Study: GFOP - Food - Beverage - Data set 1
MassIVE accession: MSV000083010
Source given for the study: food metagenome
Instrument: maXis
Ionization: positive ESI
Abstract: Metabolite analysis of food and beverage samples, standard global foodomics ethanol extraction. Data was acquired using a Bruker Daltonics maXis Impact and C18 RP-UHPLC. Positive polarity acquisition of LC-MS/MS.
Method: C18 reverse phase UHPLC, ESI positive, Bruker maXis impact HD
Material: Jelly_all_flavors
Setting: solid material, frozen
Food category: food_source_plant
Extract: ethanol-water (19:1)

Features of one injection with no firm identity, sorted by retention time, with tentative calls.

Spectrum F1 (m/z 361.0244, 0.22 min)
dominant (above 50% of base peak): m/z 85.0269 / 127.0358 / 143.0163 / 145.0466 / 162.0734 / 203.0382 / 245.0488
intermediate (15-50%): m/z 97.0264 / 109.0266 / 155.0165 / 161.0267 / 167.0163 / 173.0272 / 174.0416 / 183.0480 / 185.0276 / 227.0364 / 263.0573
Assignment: Reads as inorganic or metal-containing ion. A better scan would help confirm this.

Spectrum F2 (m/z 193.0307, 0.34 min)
dominant (above 50% of base peak): m/z 68.9955 [C3HO2+ loss of C3H8O5] / 111.0053 [C5H3O3+ loss of CH6O4] / 138.9997
intermediate (15-50%): m/z 87.0057 [C3H3O3+ loss of C3H6O4] / 129.0160 [C5H5O4+ loss of CH2O2 + H2O]
Assignment: Likely Citric acid, O=C(O)CC(O)(CC(=O)O)C(=O)O (C6H8O7, [M+H]+). Likely class: Carboxylic acids and derivatives.
Structure candidates for C6H8O7 [M+H]+, most likely first: Citric acid, O=C(O)CC(O)(CC(=O)O)C(=O)O 0.87; not listed 0.13

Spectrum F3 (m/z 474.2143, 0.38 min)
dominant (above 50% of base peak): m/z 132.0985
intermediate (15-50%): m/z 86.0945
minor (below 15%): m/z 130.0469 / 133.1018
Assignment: Ion formula probably C18H36NO13+. Another ion of the same compound would help confirm this.

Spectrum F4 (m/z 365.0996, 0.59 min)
dominant (above 50% of base peak): m/z 188.0658 / 230.0748 / 365.0992 [precursor]
intermediate (15-50%): m/z 146.0554 / 203.0475
minor (below 15%): m/z 118.0599 / 129.0147 [C3H6NaO4+] / 138.9990 [C4H4NaO4+] / 144.0753 / 156.0772 / 159.0822 / 170.0560 / 201.0986 / 205.0909 / 231.0780 / 350.1178
Assignment: Ion formula probably C12H22NaO11+. A better scan would help confirm this.

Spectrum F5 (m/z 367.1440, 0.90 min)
dominant (above 50% of base peak): m/z 146.0557 / 188.0663
intermediate (15-50%): m/z 130.0603 / 132.0761 / 144.0769 / 156.0767 / 170.0558 / 183.0896 [C12H11N2+ loss of C5H12O7] / 229.0903 / 230.0758 / 258.1070 / 332.1051
minor (below 15%): m/z 168.0774 [C12H10N+ loss of C5H13NO7] / 182.0540 / 184.0710 / 189.0691 / 202.0829 [C12H12NO2+ loss of C5H11NO5] / 365.0971
Assignment: Likely 1-beta-D-Glucopyranosyl-L-tryptophan, NC(Cc1cn(C2OC(CO)C(O)C(O)C2O)c2ccccc12)C(=O)O (C17H22N2O7, [M+H]+). Likely class: Nucleoside and nucleotide analogues.
Structure candidates for C17H22N2O7 [M+H]+, most likely first: 1-beta-D-Glucopyranosyl-L-tryptophan, NC(Cc1cn(C2OC(CO)C(O)C(O)C2O)c2ccccc12)C(=O)O 0.70; Tryptophan 2-C-mannoside, NC(Cc1c(C2OC(CO)C(O)C(O)C2O)[nH]c2ccccc12)C(=O)O 0.09; not listed 0.21

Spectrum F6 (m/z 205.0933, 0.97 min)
dominant (above 50% of base peak): m/z 118.0621 [C6H9NNa+ loss of C3H5NO2] / 146.0565 [C7H9NNaO+ loss of C2H5NO]
intermediate (15-50%): m/z 115.0516 / 130.0605 [C7H9NNa+ loss of C2H5NO2] / 132.0788 [C9H10N+ loss of H4NNaO2] / 142.0610 [C8H9NNa+ loss of CH5NO2] / 143.0687 / 144.0762 [C8H11NNa+ loss of CH3NO2] / 170.0569 / 188.0665 [C9H11NNaO2+ loss of NH3]
minor (below 15%): m/z 91.0517 / 117.0548 / 119.0652 / 145.0798 / 147.0604 / 159.0877 [C8H12N2Na+ loss of CH2O2]
Assignment: C9H14N2NaO2+; most likely C9H14N2O2 as [M+Na]+. No structure assigned. Another ion of the same compound would help confirm this.

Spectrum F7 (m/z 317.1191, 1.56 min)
dominant (above 50% of base peak): m/z 317.1191 [precursor]
intermediate (15-50%): m/z 147.0424 [C9H7O2+ loss of C3H15NaO6]
minor (below 15%): m/z 91.0522 / 98.9733 / 119.0463 / 120.0498 / 148.0442 / 159.0616 [C5H12NaO4+ loss of C7H10O4] / 169.0248 / 197.0684 / 209.0715 / 211.0866 / 213.0411 / 216.1187 / 227.0824 / 239.0786 / 289.0873 [C10H18NaO8+ loss of C2H4] / 299.0993
Assignment: C12H22NaO8+; most likely C12H22O8 as [M+Na]+. No structure assigned. A better scan would help confirm this.

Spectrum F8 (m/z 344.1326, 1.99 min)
dominant (above 50% of base peak): m/z 147.0412 [C9H7O2+ loss of C6H15NO6]
intermediate (15-50%): m/z 165.0515 [C9H9O3+ loss of C6H13NO5]
minor (below 15%): m/z 85.0274 [C4H5O2+] / 119.0488 [C8H7O+] / 148.0453 / 163.0360 [C9H7O3+ loss of C6H15NO5]
Assignment: Tentatively Coumaroyl Hexoside, O=C(C=Cc1ccc(O)cc1)OC1OC(CO)C(O)C(O)C1O or a related isomer (C15H18O8, [M+NH4]+). Likely class: Cinnamic acids and derivatives.
Structure candidates for C15H18O8 [M+NH4]+, most likely first: Coumaroyl Hexoside, O=C(C=Cc1ccc(O)cc1)OC1OC(CO)C(O)C(O)C1O 0.57; O=C(C=Cc1ccccc1O)OC1OC(CO)C(O)C(O)C1O 0.05; O=C(C=Cc1ccc(O)cc1)OCC1OC(O)C(O)C(O)C1O 0.04; O=C(O)C=Cc1ccc(OC2OC(CO)C(O)C(O)C2O)cc1 0.04; not listed 0.30

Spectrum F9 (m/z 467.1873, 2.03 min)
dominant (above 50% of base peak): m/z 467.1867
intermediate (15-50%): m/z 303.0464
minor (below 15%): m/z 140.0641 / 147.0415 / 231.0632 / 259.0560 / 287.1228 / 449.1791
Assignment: Ion formula C21H32NaO10+; adduct and structure open. A better scan would help confirm this.

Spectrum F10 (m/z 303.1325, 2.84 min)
dominant (above 50% of base peak): m/z 195.0900 [C13H11N2+ loss of C3H8O4]
intermediate (15-50%): m/z 285.1213 [C16H17N2O3+ loss of H2O]
minor (below 15%): m/z 105.0669 / 107.0841 [C8H11+ loss of C8H8N2O4] / 182.0829 / 196.0938 / 207.0865 / 208.0940 [C11H14NO3+ loss of C5H5NO] / 225.0972
Assignment: Tentatively Aspergillspin B, OCC(O)C(O)CC(O)c1nccc2c1[nH]c1ccccc12 (C16H18N2O4, [M+H]+). Likely class: Harmala alkaloids.
Structure candidates for C16H18N2O4 [M+H]+, most likely first: Aspergillspin B, OCC(O)C(O)CC(O)c1nccc2c1[nH]c1ccccc12 0.62; not listed 0.38

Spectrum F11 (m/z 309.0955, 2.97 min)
dominant (above 50% of base peak): m/z 147.0415 [C9H7O2+ loss of C6H10O5]
intermediate (15-50%): m/z 119.0462
minor (below 15%): m/z 91.0529 [C7H7+] / 148.0463
Assignment: Tentatively O=C(C=Cc1ccc(O)cc1)OC1C(O)OC(CO)C(O)C1O or a related isomer (C15H18O8, [M+H-H2O]+). Likely class: Cinnamic acids and derivatives.

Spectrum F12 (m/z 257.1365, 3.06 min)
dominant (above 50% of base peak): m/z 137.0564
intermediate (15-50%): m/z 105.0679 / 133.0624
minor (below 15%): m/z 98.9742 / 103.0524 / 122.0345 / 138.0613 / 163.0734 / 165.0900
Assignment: Ion formula C13H21O5+; adduct and structure open. Much of the strong signal is not assigned to this ion.

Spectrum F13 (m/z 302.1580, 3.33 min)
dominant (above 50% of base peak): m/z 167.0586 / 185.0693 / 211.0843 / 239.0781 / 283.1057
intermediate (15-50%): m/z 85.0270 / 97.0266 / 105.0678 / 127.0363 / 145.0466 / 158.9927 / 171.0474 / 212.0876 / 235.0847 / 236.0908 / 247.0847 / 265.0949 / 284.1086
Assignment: Ion formula C14H24NO6+; adduct and structure open.

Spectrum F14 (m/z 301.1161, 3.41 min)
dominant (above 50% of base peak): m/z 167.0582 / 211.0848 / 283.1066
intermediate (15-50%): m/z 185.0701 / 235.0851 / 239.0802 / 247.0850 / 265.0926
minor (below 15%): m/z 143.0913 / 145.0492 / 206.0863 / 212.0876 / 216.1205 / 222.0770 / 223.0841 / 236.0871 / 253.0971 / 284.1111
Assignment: Reads as calcium adduct ion (CaC7H23N3O7+).

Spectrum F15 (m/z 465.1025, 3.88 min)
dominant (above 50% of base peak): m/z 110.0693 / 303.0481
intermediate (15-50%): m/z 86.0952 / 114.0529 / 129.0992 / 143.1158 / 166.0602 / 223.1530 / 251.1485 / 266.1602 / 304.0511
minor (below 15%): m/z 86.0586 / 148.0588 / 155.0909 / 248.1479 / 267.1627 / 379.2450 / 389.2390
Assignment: Losses from the precursor: C6H10O5 to 303.0481. Fragments with one fitting formula: 86.0952 C5H12N+, 86.0586 C4H8NO+. Commonly read as 86.0952 (leucine or isoleucine immonium), though other structures fit.

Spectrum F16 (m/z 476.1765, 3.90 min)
dominant (above 50% of base peak): m/z 136.0367
intermediate (15-50%): m/z 182.0785 / 303.0489
minor (below 15%): m/z 73.0289 [C3H5O2+] / 137.0396 / 143.1179 [C7H15N2O+] / 147.0423 [C9H7O2+] / 183.0827 / 214.0459 / 304.0530 / 344.1360
Assignment: Ion formula probably C24H27N3NaO6+. Another ion of the same compound would help confirm this.

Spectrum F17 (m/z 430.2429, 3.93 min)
dominant (above 50% of base peak): m/z 216.1206 [C10H18NO4+]
intermediate (15-50%): m/z 123.1151 [C9H15+] / 159.0621 [C7H11O4+ from *CCOC(=O)CCC(=O)OC]
minor (below 15%): m/z 115.0364 [C5H7O3+ from *C(=O)CCC(=O)OC] / 176.0894 [C7H14NO4+] / 217.1236 / 242.1365 [C12H20NO4+ loss of C9H16O4] / 430.2448
Assignment: Likely COC(=O)CCC(=O)OCCN1C(C)(C)CC(OC(=O)CCC(=O)OC)CC1(C)C (C21H35NO8, [M+H]+). Likely class: Carboxylic acids and derivatives.
Structure candidates for C21H35NO8 [M+H]+, most likely first: COC(=O)CCC(=O)OCCN1C(C)(C)CC(OC(=O)CCC(=O)OC)CC1(C)C 0.78; not listed 0.22

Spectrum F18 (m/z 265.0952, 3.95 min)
dominant (above 50% of base peak): m/z 206.0818 / 265.0952 [precursor]
intermediate (15-50%): m/z 207.0874 / 219.0900 [C15H11N2+ loss of CH2O2] / 247.0847 [C16H11N2O+ loss of H2O]
minor (below 15%): m/z 167.0582 [C11H7N2+ from *c1nccc2c1[nH]c1ccccc12] / 185.0689 [C11H9N2O+ loss of C5H4O] / 205.0737 [C14H9N2+ loss of C2H4O2] / 220.0935 / 235.0852 [C15H11N2O+ loss of CH2O] / 248.0897
Assignment: Likely Perlolyrine, OCc1ccc(-c2nccc3c2[nH]c2ccccc23)o1 (C16H12N2O2, [M+H]+).
Structure candidates for C16H12N2O2 [M+H]+, most likely first: Perlolyrine, OCc1ccc(-c2nccc3c2[nH]c2ccccc23)o1 0.74; not listed 0.26

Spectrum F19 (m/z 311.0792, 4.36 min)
dominant (above 50% of base peak): m/z 156.0745 [C6H10N3O2+ from *Nc1cc(OC)nc(OC)n1]
intermediate (15-50%): m/z 108.0422 / 156.0089 [C6H6NO2S+ from *S(=O)(=O)c1ccc(N)cc1]
minor (below 15%): m/z 92.0478 [C6H6N+ from *c1ccc(N)cc1] / 154.0573 / 155.0671 / 157.0461 / 157.0770 / 173.0571 / 218.0194 / 245.1004 [C12H13N4O2+ loss of H2O2S] / 311.0788 [precursor]
Assignment: Likely Sulfadimethoxine, COc1cc(NS(=O)(=O)c2ccc(N)cc2)nc(OC)n1 (C12H14N4O4S, [M+H]+). Likely class: Benzene and substituted derivatives.
Structure candidates for C12H14N4O4S [M+H]+, most likely first: Sulfadimethoxine, COc1cc(NS(=O)(=O)c2ccc(N)cc2)nc(OC)n1 0.78; sulphamoprine, COc1cc(OC)nc(NS(=O)(=O)c2ccc(N)cc2)n1 0.09; Sulfadoxine, COc1ncnc(NS(=O)(=O)c2ccc(N)cc2)c1OC 0.05; not listed 0.08

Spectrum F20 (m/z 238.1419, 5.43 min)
dominant (above 50% of base peak): m/z 178.1207 [C11H16NO+ loss of C2H4O2]
intermediate (15-50%): m/z 136.1098 [C9H14N+ loss of C4H6O3] / 148.0740 [C9H10NO+ loss of C4H10O2]
minor (below 15%): m/z 109.0626 [C7H9O+ loss of C6H11NO2] / 119.0841 [C9H11+ loss of C4H9NO3] / 137.0956 [C9H13O+ loss of C4H7NO2] / 149.0797 / 150.1261 [C10H16N+ loss of C3H4O3] / 179.1243 / 238.1404 [precursor]
Assignment: C13H20NO3+; most likely C13H19NO3 as [M+H]+. No structure assigned.

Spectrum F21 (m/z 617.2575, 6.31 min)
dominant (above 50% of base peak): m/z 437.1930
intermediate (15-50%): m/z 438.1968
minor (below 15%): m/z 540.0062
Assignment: C30H42NaO12+; most likely C30H42O12 as [M+Na]+. No structure assigned.

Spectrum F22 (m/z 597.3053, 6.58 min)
dominant (above 50% of base peak): m/z 337.2730 [C21H37O3+]
intermediate (15-50%): m/z 338.2775
minor (below 15%): m/z 155.0058 / 261.0287 / 263.2327 [C18H31O+] / 279.0332 / 321.0409
Assignment: A weak lead: LPI 18:2, C27H49O12P, [M+H]+.

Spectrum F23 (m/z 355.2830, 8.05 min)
dominant (above 50% of base peak): m/z 81.0685 [C6H9+] / 95.0842 [C7H11+] / 109.0995 [C8H13+] / 133.0989 [C10H13+] / 245.2235 [C18H29+ loss of C3H10O4] / 263.2350 [C18H31O+ loss of C3H8O3]
intermediate (15-50%): m/z 93.0678 [C7H9+] / 107.0845 [C8H11+] / 119.0842 [C9H11+] / 121.0994 [C9H13+] / 123.1145 [C9H15+] / 135.1151 [C10H15+] / 137.1291 / 147.1145 [C11H15+] / 149.1294 [C11H17+] / 161.1296 [C12H17+ loss of C9H22O4] / 175.1463 [C13H19+ loss of C8H20O4] / 337.2737 [C21H37O3+ loss of H2O]
Assignment: C21H39O4+; most likely C21H38O4 as [M+H]+. No structure assigned.

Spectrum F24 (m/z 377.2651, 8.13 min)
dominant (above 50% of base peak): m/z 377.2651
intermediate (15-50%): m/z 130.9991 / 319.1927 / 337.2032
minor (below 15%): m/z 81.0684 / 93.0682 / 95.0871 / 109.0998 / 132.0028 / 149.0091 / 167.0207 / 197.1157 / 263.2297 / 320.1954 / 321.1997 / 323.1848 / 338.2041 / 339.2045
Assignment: Ion formula C21H38NaO4+; adduct and structure open. Another ion of the same compound would help confirm this.

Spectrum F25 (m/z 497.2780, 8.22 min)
dominant (above 50% of base peak): m/z 497.2777 [precursor]
intermediate (15-50%): m/z 441.2153 [C24H35NaO4P+ loss of C4H8]
minor (below 15%): m/z 203.0510 / 317.1815 / 442.2195
Assignment: Tentatively bis(2,4-ditert-butylphenyl) hydrogen phosphate, CC(C)(C)c1ccc(OP(=O)(O)Oc2ccc(C(C)(C)C)cc2C(C)(C)C)c(C(C)(C)C)c1 (C28H43O4P, [M+Na]+). Likely class: Organic phosphoric acids and derivatives. Another ion of the same compound would help confirm this.
